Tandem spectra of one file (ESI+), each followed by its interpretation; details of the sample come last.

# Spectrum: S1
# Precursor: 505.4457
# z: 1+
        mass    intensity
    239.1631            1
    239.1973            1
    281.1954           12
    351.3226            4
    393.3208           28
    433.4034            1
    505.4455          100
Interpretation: Candidate ion formulas, none certain: C29H61O6+ (score 0.81, explains 74%). If right, neutral C29H60O6, [M+H]+. If C29H61O6+: assigned ions: 393.3208 C21H45O6+, 281.1954 C13H29O6+. Retention time: 27.8 min.

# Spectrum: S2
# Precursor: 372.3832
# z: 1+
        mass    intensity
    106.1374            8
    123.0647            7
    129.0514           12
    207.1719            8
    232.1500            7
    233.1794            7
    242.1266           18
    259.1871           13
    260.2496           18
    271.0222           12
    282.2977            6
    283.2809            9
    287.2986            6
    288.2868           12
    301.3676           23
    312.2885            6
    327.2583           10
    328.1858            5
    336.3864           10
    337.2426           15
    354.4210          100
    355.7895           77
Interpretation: Tentative composition C23H50NO2+. Some main peaks are unassigned, so the spectrum may be mixed. Retention time: 29.5 min.

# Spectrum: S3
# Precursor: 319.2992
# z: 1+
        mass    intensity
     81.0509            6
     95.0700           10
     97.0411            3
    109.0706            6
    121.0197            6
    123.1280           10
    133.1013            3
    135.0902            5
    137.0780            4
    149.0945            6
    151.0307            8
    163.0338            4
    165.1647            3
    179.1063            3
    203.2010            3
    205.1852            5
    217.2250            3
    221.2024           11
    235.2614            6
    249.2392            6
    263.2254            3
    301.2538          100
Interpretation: Ion formula C22H39O+; adduct and structure open. A better scan would help confirm this. Some main peaks are unassigned, so the spectrum may be mixed. Retention time: 31.2 min.

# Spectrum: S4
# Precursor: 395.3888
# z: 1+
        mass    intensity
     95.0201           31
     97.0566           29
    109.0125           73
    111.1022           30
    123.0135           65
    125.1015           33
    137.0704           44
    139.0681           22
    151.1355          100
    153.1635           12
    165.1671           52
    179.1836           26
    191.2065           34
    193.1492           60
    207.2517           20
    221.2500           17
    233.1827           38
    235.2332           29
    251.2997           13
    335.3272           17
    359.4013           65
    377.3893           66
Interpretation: Ion formula C26H51O2+; adduct and structure open. A better scan would help confirm this. Some main peaks are unassigned, so the spectrum may be mixed. Retention time: 29.0 min.

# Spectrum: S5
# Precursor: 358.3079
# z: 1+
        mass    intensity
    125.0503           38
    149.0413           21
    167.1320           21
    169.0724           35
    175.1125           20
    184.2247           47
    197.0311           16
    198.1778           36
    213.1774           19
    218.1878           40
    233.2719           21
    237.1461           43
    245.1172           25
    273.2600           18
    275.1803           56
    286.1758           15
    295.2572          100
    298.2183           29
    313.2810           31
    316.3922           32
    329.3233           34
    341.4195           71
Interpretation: Ion formula C22H41NNaO+; adduct and structure open. This ion alone may not settle the call. Some main peaks are unassigned, so the spectrum may be mixed. Retention time: 31.1 min.

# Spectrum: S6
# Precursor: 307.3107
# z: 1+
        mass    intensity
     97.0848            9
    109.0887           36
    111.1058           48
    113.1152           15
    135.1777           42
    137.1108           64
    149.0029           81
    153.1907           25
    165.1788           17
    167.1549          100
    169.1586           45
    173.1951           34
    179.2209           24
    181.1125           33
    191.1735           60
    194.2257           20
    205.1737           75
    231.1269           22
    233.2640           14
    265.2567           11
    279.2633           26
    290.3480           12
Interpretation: Tentative composition C20H39N2+. Some main peaks are unassigned, so the spectrum may be mixed. Retention time: 31.1 min.

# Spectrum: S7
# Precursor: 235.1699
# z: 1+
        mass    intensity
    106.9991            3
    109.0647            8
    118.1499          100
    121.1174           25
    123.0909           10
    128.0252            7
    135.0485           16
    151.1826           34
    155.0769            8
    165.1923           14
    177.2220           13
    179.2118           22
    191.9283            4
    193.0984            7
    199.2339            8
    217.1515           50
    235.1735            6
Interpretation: By mass alone: 109.0647 C7H9O+. Retention time: 29.1 min.

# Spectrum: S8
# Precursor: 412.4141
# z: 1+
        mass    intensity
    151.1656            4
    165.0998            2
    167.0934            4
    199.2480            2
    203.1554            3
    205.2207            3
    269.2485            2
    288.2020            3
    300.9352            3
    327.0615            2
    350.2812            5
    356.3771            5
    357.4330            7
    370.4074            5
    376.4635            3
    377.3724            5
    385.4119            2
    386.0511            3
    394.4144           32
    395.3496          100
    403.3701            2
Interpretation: Tentative composition C26H54NO2+. A better scan would help confirm this. Some main peaks are unassigned, so the spectrum may be mixed. Retention time: 29.1 min.

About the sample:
Organism or sample type: Homo sapiens
MS platform: LTQ Orbitrap Velos
Preparation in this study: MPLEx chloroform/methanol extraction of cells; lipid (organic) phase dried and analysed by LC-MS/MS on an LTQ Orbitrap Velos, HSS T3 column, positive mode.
Material: primary lung fibroblasts
Method: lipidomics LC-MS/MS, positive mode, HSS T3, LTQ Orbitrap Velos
Treatment: mock infection (no virus)
Time: 24 h
Data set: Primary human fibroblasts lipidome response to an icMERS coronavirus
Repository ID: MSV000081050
